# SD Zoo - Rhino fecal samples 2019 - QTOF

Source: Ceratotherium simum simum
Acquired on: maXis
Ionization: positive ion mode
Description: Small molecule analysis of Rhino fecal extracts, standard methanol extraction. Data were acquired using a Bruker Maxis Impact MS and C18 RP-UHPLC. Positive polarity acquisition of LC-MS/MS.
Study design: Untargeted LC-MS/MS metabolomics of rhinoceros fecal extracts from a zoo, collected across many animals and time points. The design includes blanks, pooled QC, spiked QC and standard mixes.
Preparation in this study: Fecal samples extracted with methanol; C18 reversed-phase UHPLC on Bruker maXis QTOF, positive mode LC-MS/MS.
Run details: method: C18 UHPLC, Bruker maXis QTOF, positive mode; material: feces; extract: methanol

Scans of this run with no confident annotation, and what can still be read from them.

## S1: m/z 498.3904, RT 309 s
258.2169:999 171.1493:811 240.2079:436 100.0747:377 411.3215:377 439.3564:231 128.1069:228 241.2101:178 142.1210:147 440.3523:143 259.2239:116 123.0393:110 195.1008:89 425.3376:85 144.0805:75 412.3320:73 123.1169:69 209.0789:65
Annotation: Ion formula probably C27H52N3O5+.
Assigned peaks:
100.0747: C5H10NO+
123.0393: C2H7N2O4+
123.1169: C9H15+
128.1069: C7H14NO+
142.1210: C8H16NO+
144.0805: C10H10N+
195.1008: C11H15O3+
209.0789: C11H13O4+
259.2239: C15H31O3+
412.3320: C26H42N3O+

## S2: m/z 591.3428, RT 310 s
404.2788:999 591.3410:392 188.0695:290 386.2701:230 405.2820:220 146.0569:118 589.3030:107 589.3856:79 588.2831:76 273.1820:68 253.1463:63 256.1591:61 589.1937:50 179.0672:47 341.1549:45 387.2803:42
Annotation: Ion C35H47N2O6+, likely [M+H]+ of C35H46N2O6; structure open.
Assigned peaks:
188.0695: C11H10NO2+
273.1820: C18H25O2+
386.2701: C27H34N2+•
387.2803: C20H39N2O5+
591.3410: C35H47N2O6+ (precursor)

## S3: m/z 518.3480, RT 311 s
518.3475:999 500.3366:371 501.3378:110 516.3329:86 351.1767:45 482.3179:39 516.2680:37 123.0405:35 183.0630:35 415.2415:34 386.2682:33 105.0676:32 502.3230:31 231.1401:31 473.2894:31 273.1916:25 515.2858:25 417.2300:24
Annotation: Ion formula probably C30H48NO6+. This scan alone may not settle the call.
Assigned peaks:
183.0630: C9H11O4+
351.1767: C19H27O6+
386.2682: C24H36NO3+
415.2415: C25H35O5+
473.2894: C28H41O6+
500.3366: C30H46NO5+
518.3475: C30H48NO6+ (precursor)

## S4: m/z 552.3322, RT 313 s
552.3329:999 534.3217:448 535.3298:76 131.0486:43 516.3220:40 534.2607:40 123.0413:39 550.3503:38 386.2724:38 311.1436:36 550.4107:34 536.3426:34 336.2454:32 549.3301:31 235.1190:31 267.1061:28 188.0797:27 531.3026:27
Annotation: Mass differences fit H2O to 534.3217. No formula scored well. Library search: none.

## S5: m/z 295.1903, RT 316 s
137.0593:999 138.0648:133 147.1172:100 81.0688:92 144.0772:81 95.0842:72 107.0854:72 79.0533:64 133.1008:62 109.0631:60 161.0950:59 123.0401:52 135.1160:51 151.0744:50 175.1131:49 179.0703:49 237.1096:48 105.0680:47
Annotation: Ion C17H27O4+, likely [M+H]+ of C17H26O4; structure open. This scan alone may not settle the call.
Assigned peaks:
79.0533: C6H7+
81.0688: C6H9+
95.0842: C7H11+
105.0680: C8H9+
107.0854: C8H11+
109.0631: C7H9O+
133.1008: C10H13+
135.1160: C10H15+
137.0593: C8H9O2+
151.0744: C9H11O2+
161.0950: C11H13O+
179.0703: C10H11O3+
237.1096: C13H17O4+

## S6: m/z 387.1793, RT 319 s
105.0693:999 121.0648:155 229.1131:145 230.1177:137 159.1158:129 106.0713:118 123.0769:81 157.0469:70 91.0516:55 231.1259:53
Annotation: Ion formula probably C22H27O6+. This scan alone may not settle the call.
Chance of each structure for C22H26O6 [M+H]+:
27% Cc1ccc(C2OC3COC(c4ccc(C)cc4)OC3C(C(O)CO)O2)cc1
4% Cc1cccc(C2OC3COC(c4cccc(C)c4)OC3C(C(O)CO)O2)c1
3% CC(=O)OCCC=CC=CC=CCCc1ccc(OC(C)=O)c(OC(C)=O)c1
66% not listed
Assigned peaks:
105.0693: C8H9+
121.0648: C8H9O+
159.1158: C12H15+

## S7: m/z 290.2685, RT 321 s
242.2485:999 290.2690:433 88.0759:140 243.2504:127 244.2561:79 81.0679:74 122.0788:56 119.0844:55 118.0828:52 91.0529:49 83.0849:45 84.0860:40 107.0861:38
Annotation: Ion formula probably C16H36NO3+. This scan alone may not settle the call.

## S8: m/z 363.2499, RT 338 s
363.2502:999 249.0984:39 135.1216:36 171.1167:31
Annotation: Ion formula probably C20H36NaO4+. This scan alone may not settle the call.

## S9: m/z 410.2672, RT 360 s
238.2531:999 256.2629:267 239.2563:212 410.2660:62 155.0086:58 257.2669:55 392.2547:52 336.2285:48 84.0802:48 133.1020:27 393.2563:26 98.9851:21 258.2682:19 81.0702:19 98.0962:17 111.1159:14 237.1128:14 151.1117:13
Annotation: Ion formula probably C19H41NO6P+. This scan alone may not settle the call.

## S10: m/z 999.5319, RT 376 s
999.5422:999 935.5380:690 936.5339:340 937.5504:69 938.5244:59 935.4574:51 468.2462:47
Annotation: Tentatively Cyclolinopeptide E, CCC(C)C1NC(=O)C(Cc2ccccc2)NC(=O)C(C(C)CC)NC(=O)C2CCCN2C(=O)C(Cc2ccccc2)NC(=O)C(C(C)C)NC(=O)C(C(C)CC)NC(=O)C(CC[S+](C)[O-])NC1=O or a related isomer (C51H76N8O9S, [M+Na]+).
Chance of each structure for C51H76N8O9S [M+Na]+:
30% CCC(C)C1N=C(O)C(Cc2ccccc2)N=C(O)C(CC(C)C)N=C(O)C2CCCN2C(=O)C(Cc2ccccc2)N=C(O)C(C(C)C)N=C(O)C(CC(C)C)N=C(O)C(CC[S+](C)[O-])N=C1O
10% Cyclolinopeptide E, CCC(C)C1NC(=O)C(Cc2ccccc2)NC(=O)C(C(C)CC)NC(=O)C2CCCN2C(=O)C(Cc2ccccc2)NC(=O)C(C(C)C)NC(=O)C(C(C)CC)NC(=O)C(CC[S+](C)[O-])NC1=O
60% not listed
Assigned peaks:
937.5504: C50H74N8NaO8+
938.5244: C50H73N7NaO9+

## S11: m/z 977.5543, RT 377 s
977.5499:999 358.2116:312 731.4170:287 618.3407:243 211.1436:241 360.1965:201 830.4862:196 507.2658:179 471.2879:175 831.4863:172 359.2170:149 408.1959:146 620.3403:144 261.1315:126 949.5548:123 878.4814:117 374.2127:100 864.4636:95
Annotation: Tentatively Cyclolinopeptide E, CCC(C)C1NC(=O)C(Cc2ccccc2)NC(=O)C(C(C)CC)NC(=O)C2CCCN2C(=O)C(Cc2ccccc2)NC(=O)C(C(C)C)NC(=O)C(C(C)CC)NC(=O)C(CC[S+](C)[O-])NC1=O or a related isomer (C51H76N8O9S, [M+H]+).
Chance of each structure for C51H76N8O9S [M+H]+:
30% CCC(C)C1N=C(O)C(Cc2ccccc2)N=C(O)C(CC(C)C)N=C(O)C2CCCN2C(=O)C(Cc2ccccc2)N=C(O)C(C(C)C)N=C(O)C(CC(C)C)N=C(O)C(CC[S+](C)[O-])N=C1O
10% Cyclolinopeptide E, CCC(C)C1NC(=O)C(Cc2ccccc2)NC(=O)C(C(C)CC)NC(=O)C2CCCN2C(=O)C(Cc2ccccc2)NC(=O)C(C(C)C)NC(=O)C(C(C)CC)NC(=O)C(CC[S+](C)[O-])NC1=O
60% not listed
Assigned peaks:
878.4814: C46H68N7O8S+
949.5548: C50H77N8O8S+
977.5499: C51H77N8O9S+ (precursor)

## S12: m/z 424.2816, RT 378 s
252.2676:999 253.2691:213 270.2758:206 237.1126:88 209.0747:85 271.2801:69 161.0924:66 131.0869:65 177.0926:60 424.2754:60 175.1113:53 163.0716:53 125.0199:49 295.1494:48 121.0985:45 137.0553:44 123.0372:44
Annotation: Ion C20H43NO6P+, likely [M+H]+ of C20H42NO6P; structure open. Class: Glycerophospholipids. This scan alone may not settle the call.
Assigned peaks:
175.1113: C12H15O+
252.2676: C17H34N+
270.2758: C17H36NO+
424.2754: C20H43NO6P+ (precursor)

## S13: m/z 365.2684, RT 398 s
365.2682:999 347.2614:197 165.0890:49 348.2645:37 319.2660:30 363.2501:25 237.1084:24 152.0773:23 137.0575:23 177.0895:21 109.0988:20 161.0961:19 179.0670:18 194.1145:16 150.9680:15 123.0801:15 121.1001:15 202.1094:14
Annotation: Ion formula probably C22H37O4+. This scan alone may not settle the call.

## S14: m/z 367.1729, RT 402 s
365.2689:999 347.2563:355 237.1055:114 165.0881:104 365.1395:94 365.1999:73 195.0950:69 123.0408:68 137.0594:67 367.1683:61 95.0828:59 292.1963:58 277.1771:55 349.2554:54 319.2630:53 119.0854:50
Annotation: Ion formula probably C17H28NaO7+. The call may need more than this one scan. Some main peaks are unassigned, so the spectrum may be mixed.

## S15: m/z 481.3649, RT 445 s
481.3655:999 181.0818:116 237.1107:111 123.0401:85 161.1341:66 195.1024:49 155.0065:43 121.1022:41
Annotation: Ion formula probably C30H50NaO3+. Another ion of the same compound would help confirm this.

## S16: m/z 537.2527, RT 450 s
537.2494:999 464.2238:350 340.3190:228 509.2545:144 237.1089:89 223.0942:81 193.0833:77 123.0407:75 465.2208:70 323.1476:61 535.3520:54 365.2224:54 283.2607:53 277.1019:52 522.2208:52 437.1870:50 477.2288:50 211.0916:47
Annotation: Ion formula probably C32H33N4O4+. This scan alone may not settle the call.
Assigned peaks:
123.0407: C5H5N3O+•
193.0833: C11H13O3+
277.1019: C13H15N3O4+•
323.1476: C18H19N4O2+
365.2224: C28H29+
437.1870: C31H23N3+•
509.2545: C31H33N4O3+
522.2208: C31H30N4O4+•
537.2494: C32H33N4O4+ (precursor)

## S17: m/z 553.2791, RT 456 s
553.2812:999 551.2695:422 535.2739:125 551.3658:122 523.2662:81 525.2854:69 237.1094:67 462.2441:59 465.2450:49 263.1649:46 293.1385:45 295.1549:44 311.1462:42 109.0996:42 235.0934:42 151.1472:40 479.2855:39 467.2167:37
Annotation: Mass differences fit CH2O to 523.2662. Small ions: 151.1472 C11H19+. No formula scored well. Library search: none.

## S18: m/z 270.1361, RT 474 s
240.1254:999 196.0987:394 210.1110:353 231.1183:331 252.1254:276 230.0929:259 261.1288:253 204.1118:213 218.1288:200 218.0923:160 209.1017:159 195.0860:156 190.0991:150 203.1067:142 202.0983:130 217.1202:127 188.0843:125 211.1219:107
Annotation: Mass differences fit H2O to 252.1254, CH2O to 240.1254. No formula scored well. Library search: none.

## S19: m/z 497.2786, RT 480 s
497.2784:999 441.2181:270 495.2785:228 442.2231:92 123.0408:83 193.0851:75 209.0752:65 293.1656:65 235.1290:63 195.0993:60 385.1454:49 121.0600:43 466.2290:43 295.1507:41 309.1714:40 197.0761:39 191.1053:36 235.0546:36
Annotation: Ion formula probably C24H41N4O5S+. This scan alone may not settle the call.
Assigned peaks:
121.0600: C3H9N2O3+
123.0408: C5H5N3O+•
191.1053: C12H15O2+
193.0851: C11H13O3+
195.0993: C11H15O3+
235.0546: C16H11S+
235.1290: C12H17N3O2+•
293.1656: C16H25N2OS+
295.1507: C16H23O5+
497.2784: C24H41N4O5S+ (precursor)

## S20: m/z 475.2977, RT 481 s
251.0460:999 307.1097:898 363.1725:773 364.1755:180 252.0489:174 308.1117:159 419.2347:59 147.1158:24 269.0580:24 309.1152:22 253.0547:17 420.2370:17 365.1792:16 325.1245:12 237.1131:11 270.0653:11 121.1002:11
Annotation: Ion formula probably C28H44O4P+. This scan alone may not settle the call.

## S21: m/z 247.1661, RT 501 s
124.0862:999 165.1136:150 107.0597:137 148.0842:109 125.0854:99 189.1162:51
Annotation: Ion formula probably C12H19N6+.
Assigned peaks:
107.0597: C6H7N2+
124.0862: C6H10N3+

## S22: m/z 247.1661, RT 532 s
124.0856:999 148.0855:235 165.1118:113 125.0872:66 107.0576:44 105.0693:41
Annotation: Ion formula probably C12H19N6+.
Assigned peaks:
105.0693: C8H9+
124.0856: C6H10N3+
148.0855: C8H10N3+
165.1118: C8H13N4+

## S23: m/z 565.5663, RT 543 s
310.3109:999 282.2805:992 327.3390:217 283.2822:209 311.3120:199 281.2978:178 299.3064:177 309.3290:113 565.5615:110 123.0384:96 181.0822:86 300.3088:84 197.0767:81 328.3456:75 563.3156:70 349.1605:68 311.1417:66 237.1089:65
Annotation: Ion formula probably C36H73N2O2+. This scan alone may not settle the call.

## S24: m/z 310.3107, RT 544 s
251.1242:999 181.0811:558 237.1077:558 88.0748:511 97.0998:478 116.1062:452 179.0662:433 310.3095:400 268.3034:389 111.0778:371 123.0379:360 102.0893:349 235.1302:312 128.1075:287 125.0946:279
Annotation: Ion formula C20H40NO+; adduct and structure open. This scan alone may not settle the call. Some main peaks are unassigned, so the spectrum may be mixed.

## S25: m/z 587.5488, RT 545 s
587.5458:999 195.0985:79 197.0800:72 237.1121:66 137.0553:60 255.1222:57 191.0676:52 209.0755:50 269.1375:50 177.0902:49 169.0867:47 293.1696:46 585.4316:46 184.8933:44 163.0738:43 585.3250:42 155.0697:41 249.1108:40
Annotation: Ion formula probably C36H72N2NaO2+. Another ion of the same compound would help confirm this.
